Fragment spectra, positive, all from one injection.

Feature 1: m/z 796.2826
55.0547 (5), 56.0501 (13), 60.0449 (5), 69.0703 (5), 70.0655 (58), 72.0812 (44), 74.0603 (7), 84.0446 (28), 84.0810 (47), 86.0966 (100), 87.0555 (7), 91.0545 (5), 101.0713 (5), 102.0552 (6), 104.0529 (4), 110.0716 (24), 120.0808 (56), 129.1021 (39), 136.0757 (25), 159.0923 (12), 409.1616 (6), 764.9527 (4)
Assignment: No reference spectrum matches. No formula scored well. Small ions: 120.0808 C8H10N+, 86.0966 C5H12N+, 70.0655 C4H8N+. Retention time: 5.3 min.

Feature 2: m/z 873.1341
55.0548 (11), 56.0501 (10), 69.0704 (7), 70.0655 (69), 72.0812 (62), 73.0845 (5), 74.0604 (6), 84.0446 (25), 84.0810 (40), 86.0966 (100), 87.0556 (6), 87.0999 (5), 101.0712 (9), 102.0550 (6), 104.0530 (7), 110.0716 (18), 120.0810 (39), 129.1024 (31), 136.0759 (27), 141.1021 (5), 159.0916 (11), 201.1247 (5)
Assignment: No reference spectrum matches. No formula scored well. Small ions: 86.0966 C5H12N+, 72.0812 C4H10N+, 70.0655 C4H8N+. Retention time: 4.7 min.

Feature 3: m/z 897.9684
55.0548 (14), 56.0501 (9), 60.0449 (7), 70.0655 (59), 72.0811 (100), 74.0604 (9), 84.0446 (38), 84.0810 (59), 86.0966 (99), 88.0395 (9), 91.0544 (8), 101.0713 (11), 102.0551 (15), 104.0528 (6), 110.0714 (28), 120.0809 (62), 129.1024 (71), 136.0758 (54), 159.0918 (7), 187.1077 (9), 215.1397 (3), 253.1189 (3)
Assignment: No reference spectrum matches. No formula scored well. Small ions: 129.1024 C6H13N2O+, 86.0966 C5H12N+, 72.0811 C4H10N+. Retention time: 4.4 min.

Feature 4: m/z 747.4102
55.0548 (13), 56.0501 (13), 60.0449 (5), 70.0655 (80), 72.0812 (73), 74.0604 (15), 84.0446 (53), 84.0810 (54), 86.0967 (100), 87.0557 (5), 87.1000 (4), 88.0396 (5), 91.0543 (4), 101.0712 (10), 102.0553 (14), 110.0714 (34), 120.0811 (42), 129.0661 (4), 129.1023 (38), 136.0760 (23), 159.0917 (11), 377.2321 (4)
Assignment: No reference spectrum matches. No formula scored well. Small ions: 86.0967 C5H12N+, 72.0812 C4H10N+, 70.0655 C4H8N+. Retention time: 4.4 min.

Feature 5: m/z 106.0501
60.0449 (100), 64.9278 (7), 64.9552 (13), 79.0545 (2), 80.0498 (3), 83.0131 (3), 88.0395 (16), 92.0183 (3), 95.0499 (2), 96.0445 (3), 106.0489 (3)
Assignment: Tentatively SERINE, NC(CO)C(=O)O or a related isomer (C3H7NO3, [M+H]+). Class: Carboxylic acids and derivatives. Confidence 0.63. Retention time: 6.3 min.
Possible structures for C3H7NO3 [M+H]+ (probability): 0.41 SERINE, NC(CO)C(=O)O | 0.59 other

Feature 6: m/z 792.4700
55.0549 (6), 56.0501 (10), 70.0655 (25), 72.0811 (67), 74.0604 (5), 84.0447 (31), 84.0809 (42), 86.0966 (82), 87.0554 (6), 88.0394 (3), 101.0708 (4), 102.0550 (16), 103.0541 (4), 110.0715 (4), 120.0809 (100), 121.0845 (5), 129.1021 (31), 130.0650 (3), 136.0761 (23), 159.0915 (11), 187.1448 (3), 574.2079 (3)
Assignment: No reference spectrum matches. No formula scored well. Small ions: 120.0809 C8H10N+, 86.0966 C5H12N+, 72.0811 C4H10N+. Retention time: 5.8 min.

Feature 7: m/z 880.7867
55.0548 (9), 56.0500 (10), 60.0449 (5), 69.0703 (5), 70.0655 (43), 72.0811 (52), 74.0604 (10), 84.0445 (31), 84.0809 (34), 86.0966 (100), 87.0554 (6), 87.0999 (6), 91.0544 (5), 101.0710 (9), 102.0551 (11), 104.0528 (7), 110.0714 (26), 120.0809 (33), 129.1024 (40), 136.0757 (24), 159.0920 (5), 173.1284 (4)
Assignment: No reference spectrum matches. No formula scored well. Small ions: 86.0966 C5H12N+, 72.0811 C4H10N+, 70.0655 C4H8N+. Retention time: 4.8 min.

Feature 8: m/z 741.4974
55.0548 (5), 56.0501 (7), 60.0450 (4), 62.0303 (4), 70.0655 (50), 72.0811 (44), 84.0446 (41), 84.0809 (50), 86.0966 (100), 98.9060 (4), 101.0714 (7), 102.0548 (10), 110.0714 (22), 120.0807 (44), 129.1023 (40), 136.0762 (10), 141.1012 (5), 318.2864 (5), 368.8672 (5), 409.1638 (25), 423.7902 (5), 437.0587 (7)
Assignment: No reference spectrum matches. No formula scored well. Small ions: 86.0966 C5H12N+, 84.0809 C5H10N+, 70.0655 C4H8N+. Retention time: 5.1 min.

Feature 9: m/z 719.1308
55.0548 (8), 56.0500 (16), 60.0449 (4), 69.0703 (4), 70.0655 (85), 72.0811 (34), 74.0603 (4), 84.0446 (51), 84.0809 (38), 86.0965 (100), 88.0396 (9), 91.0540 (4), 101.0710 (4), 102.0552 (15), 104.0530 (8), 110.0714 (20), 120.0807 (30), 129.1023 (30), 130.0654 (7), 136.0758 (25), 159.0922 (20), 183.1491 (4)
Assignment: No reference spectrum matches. Ranked ion formulas (unconfirmed): C29H27N4O18+ (score 0.20, explains 97%). Small ions: 86.0965 C5H12N+, 84.0446 C4H6NO+, 70.0655 C4H8N+. Retention time: 4.9 min.

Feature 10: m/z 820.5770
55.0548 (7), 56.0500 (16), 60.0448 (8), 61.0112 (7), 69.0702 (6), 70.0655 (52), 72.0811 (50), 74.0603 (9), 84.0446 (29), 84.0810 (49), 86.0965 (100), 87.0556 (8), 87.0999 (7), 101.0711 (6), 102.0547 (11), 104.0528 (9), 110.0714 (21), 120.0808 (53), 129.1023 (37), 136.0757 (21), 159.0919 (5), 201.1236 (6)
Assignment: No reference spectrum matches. No formula scored well. Small ions: 120.0808 C8H10N+, 86.0965 C5H12N+, 70.0655 C4H8N+. Retention time: 5.1 min.

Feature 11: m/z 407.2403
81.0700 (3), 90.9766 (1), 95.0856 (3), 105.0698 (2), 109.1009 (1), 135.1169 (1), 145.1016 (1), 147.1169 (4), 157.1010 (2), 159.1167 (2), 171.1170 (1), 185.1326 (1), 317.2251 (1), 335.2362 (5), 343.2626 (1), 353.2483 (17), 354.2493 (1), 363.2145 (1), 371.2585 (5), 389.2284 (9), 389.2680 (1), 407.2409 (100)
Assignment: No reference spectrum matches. No formula scored well. Small ions: 147.1169 C11H15+, 95.0856 C7H11+, 81.0700 C6H9+. Retention time: 4.8 min.

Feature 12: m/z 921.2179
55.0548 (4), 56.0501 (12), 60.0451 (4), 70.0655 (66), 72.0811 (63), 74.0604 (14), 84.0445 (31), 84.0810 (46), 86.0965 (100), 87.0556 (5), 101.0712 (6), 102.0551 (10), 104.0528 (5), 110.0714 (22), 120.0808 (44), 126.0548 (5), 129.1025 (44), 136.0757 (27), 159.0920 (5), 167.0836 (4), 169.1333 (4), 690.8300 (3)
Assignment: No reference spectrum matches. No formula scored well. Small ions: 86.0965 C5H12N+, 72.0811 C4H10N+, 70.0655 C4H8N+. Retention time: 5.3 min.

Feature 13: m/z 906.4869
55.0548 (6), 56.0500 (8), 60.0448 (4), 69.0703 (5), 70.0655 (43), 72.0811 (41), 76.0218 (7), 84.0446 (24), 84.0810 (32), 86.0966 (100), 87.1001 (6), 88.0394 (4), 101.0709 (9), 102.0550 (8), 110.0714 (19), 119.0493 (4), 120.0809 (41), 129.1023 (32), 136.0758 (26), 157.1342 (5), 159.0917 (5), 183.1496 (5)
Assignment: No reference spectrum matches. No formula scored well. Small ions: 86.0966 C5H12N+, 72.0811 C4H10N+, 70.0655 C4H8N+. Retention time: 5.0 min.

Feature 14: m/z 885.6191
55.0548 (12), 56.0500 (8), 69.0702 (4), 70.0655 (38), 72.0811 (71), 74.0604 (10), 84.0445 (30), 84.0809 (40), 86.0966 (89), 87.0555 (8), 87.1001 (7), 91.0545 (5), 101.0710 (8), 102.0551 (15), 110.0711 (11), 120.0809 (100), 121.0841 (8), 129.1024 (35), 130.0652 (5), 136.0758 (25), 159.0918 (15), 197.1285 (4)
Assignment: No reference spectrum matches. No formula scored well. Small ions: 120.0809 C8H10N+, 86.0966 C5H12N+, 72.0811 C4H10N+. Retention time: 5.5 min.

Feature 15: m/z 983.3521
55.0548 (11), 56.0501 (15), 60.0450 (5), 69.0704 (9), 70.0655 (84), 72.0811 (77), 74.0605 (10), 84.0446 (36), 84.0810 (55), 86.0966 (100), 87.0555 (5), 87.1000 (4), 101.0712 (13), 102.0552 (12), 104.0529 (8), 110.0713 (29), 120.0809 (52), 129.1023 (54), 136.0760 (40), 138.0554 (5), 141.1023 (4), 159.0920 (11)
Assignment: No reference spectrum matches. No formula scored well. Small ions: 86.0966 C5H12N+, 72.0811 C4H10N+, 70.0655 C4H8N+. Retention time: 4.8 min.

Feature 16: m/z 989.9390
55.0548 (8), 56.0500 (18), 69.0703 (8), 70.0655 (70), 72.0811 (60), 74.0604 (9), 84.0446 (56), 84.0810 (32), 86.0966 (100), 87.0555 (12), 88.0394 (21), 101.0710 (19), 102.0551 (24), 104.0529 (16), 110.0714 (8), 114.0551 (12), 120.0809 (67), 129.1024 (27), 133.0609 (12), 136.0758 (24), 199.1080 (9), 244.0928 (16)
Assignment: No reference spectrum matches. No formula scored well. Small ions: 120.0809 C8H10N+, 86.0966 C5H12N+, 70.0655 C4H8N+. Retention time: 4.7 min.

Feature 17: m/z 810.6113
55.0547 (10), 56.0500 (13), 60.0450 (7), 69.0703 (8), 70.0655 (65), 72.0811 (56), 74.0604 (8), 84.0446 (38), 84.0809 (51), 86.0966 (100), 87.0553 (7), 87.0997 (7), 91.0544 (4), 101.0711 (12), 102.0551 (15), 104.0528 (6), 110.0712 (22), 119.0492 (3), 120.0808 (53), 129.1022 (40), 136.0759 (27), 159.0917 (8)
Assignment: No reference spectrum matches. No formula scored well. Small ions: 86.0966 C5H12N+, 72.0811 C4H10N+, 70.0655 C4H8N+. Retention time: 4.8 min.

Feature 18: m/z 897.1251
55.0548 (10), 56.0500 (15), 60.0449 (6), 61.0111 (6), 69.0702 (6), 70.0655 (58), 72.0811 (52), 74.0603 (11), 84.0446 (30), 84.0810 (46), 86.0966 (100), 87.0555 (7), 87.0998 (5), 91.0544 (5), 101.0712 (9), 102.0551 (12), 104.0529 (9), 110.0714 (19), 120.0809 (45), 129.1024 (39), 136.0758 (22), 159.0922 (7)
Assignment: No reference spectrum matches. No formula scored well. Small ions: 86.0966 C5H12N+, 72.0811 C4H10N+, 70.0655 C4H8N+. Retention time: 5.0 min.

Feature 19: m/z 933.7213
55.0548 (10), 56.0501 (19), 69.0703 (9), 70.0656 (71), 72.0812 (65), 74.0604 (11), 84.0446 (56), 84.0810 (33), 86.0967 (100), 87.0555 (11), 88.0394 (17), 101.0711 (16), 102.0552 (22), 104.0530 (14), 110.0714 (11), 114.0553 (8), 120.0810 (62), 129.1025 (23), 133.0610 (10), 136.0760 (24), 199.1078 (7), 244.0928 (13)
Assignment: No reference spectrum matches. No formula scored well. Small ions: 86.0967 C5H12N+, 72.0812 C4H10N+, 70.0656 C4H8N+. Retention time: 4.8 min.

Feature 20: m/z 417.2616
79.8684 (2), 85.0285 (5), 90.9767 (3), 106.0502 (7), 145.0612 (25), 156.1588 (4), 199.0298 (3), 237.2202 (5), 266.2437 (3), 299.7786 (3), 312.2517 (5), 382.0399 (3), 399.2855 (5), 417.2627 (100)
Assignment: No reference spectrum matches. No formula scored well. Small ions: 145.0612 C5H9N2O3+, 106.0502 C3H8NO3+, 85.0285 C4H5O2+. Retention time: 6.0 min.

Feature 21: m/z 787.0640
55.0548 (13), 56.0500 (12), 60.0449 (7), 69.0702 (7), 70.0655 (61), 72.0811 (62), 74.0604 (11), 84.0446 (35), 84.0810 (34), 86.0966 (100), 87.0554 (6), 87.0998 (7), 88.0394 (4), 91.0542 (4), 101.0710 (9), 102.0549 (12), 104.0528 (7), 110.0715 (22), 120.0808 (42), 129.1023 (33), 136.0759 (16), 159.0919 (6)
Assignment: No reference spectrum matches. No formula scored well. Small ions: 86.0966 C5H12N+, 72.0811 C4H10N+, 70.0655 C4H8N+. Retention time: 4.9 min.

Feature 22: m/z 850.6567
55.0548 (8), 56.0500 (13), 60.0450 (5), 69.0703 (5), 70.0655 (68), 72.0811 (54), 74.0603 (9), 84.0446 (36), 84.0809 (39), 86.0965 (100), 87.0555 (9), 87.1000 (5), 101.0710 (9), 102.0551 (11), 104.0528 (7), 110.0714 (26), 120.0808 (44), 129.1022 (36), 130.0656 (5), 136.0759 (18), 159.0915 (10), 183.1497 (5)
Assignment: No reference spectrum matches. No formula scored well. Small ions: 86.0965 C5H12N+, 72.0811 C4H10N+, 70.0655 C4H8N+. Retention time: 4.9 min.

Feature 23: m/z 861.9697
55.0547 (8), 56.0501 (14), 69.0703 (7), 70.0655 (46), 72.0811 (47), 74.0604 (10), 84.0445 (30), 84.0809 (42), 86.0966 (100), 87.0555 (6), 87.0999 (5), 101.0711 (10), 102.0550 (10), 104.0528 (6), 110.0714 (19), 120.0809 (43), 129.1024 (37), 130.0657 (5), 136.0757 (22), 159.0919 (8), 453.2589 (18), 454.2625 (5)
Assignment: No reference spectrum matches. No formula scored well. Small ions: 86.0966 C5H12N+, 72.0811 C4H10N+, 70.0655 C4H8N+. Retention time: 5.0 min.
